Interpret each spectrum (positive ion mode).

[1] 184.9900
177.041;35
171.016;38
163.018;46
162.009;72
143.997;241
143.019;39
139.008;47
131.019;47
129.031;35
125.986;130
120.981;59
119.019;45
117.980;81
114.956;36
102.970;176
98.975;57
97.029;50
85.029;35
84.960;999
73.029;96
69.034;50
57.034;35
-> Likely inorganic or metal-containing ion. Confidence 0.80. Eluted at 0.2 min.

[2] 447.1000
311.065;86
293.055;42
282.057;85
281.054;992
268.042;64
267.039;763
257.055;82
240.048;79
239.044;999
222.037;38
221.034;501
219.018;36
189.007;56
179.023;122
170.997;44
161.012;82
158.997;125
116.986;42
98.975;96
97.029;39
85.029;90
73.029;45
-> Neutral losses: C6H12O6 to 267.039. Small ions: 85.029 C4H5O2+. Eluted at 0.3 min.

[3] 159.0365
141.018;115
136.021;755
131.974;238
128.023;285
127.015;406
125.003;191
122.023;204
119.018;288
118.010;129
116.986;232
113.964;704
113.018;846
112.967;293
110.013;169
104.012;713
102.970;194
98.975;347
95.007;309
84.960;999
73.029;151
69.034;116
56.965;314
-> No confident match or formula. Eluted at 0.3 min.

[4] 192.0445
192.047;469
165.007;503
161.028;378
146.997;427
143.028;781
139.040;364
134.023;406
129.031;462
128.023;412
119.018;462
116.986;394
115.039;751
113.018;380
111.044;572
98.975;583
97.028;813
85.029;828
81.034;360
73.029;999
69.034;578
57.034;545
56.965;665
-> Small ions: 115.039 C5H7O3+, 85.029 C4H5O2+, 73.029 C3H5O2+, 69.034 C4H5O+, 57.034 C3H5O+. Eluted at 0.3 min.

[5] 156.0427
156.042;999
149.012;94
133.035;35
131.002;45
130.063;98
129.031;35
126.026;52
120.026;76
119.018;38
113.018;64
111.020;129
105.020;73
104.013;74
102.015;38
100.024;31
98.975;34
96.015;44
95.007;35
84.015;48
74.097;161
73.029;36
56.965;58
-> Neutral losses: CH3NO to 111.020. Eluted at 0.3 min.

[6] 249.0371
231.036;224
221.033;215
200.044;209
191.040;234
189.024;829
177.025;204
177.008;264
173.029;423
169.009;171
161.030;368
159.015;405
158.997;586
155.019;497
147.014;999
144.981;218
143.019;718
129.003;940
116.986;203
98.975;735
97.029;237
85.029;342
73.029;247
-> Small ions: 85.029 C4H5O2+, 73.029 C3H5O2+. Eluted at 0.3 min.

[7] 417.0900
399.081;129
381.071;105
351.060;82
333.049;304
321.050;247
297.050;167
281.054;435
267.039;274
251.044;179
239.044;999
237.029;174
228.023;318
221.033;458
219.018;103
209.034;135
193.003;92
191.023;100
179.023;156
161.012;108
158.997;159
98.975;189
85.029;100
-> Likely metal adduct ion. Confidence 0.51. Eluted at 0.3 min.

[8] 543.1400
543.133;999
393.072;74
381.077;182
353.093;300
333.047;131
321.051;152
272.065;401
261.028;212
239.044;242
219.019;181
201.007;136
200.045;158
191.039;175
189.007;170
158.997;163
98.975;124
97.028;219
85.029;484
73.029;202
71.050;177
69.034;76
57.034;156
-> Small ions: 85.029 C4H5O2+, 73.029 C3H5O2+, 71.050 C4H7O+, 69.034 C4H5O+, 57.034 C3H5O+. Eluted at 0.3 min.

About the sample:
Mass spectrometer: Q Exactive
Material: bedding
Run type: medium control
Data set: ONR RatStudy
Tags: Sleep Deprivation
